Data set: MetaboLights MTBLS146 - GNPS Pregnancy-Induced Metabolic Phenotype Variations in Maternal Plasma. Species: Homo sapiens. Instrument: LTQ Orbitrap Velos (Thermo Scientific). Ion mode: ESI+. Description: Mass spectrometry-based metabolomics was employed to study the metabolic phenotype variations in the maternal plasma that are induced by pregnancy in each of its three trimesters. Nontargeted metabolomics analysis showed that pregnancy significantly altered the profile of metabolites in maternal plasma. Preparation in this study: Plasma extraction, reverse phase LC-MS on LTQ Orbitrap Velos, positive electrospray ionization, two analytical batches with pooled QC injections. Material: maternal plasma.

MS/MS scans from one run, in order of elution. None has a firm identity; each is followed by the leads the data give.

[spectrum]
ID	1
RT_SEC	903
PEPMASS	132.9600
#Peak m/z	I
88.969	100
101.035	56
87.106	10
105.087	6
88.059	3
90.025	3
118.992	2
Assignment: Reads as inorganic or metal-containing ion. This scan alone may not settle the call. (p = 0.78)

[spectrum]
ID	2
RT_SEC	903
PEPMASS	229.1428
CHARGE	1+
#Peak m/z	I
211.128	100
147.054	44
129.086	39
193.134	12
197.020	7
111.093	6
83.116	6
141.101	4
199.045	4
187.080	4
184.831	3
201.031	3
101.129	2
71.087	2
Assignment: Tentative composition C12H21O4+. This scan alone may not settle the call. Some main peaks are unassigned, so the spectrum may be mixed.

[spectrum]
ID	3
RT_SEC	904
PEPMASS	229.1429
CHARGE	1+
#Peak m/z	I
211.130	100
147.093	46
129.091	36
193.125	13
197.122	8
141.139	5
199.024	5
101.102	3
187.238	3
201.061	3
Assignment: Tentative composition C12H21O4+.

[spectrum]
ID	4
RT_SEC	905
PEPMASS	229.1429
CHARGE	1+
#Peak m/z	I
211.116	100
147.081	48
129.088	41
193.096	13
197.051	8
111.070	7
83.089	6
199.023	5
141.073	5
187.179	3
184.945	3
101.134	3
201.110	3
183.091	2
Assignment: Tentative composition C12H21O4+. This scan alone may not settle the call. Some main peaks are unassigned, so the spectrum may be mixed.

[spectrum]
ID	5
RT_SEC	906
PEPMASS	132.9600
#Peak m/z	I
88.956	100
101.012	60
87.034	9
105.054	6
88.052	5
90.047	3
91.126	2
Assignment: Reads as inorganic or metal-containing ion. This scan alone may not settle the call. (p = 0.78)

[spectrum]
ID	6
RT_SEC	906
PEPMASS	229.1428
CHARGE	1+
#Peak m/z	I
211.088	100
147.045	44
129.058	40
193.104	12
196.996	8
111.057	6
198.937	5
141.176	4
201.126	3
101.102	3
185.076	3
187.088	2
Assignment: Tentative composition C12H21O4+. This scan alone may not settle the call. Some main peaks are unassigned, so the spectrum may be mixed.

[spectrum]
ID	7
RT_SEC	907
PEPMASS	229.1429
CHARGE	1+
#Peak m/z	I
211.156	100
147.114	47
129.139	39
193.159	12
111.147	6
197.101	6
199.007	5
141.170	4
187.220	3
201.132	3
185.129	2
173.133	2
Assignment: Tentative composition C12H21O4+. This scan alone may not settle the call. Some main peaks are unassigned, so the spectrum may be mixed.

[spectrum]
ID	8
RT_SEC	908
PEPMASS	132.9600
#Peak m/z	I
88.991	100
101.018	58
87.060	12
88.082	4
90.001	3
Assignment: Reads as inorganic or metal-containing ion. This scan alone may not settle the call. (p = 0.78)

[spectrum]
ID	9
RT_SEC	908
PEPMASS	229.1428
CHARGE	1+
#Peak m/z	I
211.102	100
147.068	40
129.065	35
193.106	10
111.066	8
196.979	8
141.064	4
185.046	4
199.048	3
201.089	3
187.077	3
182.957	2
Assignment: Tentative composition C12H21O4+. This scan alone may not settle the call. Some main peaks are unassigned, so the spectrum may be mixed.

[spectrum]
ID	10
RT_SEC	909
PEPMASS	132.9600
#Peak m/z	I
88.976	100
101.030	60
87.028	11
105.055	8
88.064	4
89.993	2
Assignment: Reads as inorganic or metal-containing ion. This scan alone may not settle the call. (p = 0.78)

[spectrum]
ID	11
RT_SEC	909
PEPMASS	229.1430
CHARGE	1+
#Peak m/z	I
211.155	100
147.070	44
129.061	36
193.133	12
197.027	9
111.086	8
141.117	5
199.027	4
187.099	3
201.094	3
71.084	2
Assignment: Tentative composition C12H21O4+. This scan alone may not settle the call. Some main peaks are unassigned, so the spectrum may be mixed.

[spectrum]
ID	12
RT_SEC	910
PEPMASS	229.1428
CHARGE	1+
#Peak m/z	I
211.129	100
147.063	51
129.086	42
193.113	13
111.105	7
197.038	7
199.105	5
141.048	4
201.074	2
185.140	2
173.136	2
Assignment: Tentative composition C12H21O4+. This scan alone may not settle the call. Some main peaks are unassigned, so the spectrum may be mixed.

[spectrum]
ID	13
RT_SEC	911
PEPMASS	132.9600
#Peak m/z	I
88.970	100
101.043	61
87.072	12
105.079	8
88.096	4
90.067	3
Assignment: Reads as inorganic or metal-containing ion. This scan alone may not settle the call. (p = 0.78)

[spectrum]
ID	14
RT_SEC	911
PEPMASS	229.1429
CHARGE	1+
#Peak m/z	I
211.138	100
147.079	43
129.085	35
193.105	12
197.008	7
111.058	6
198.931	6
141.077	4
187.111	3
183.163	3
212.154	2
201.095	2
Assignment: Likely formula C12H20O4 ([M+H]+, ion C12H21O4+). Some main peaks are unassigned, so the spectrum may be mixed.

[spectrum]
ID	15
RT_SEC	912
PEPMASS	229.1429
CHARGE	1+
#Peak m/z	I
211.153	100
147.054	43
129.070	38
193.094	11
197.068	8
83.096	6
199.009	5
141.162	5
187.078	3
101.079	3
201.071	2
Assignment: Composition C12H21O4+; not identified further. This scan alone may not settle the call. Some main peaks are unassigned, so the spectrum may be mixed.

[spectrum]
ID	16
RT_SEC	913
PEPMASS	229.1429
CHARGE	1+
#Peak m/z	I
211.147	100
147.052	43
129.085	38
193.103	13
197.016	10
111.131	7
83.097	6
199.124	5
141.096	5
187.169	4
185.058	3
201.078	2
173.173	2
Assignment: Tentative composition C12H21O4+. This scan alone may not settle the call. Some main peaks are unassigned, so the spectrum may be mixed.
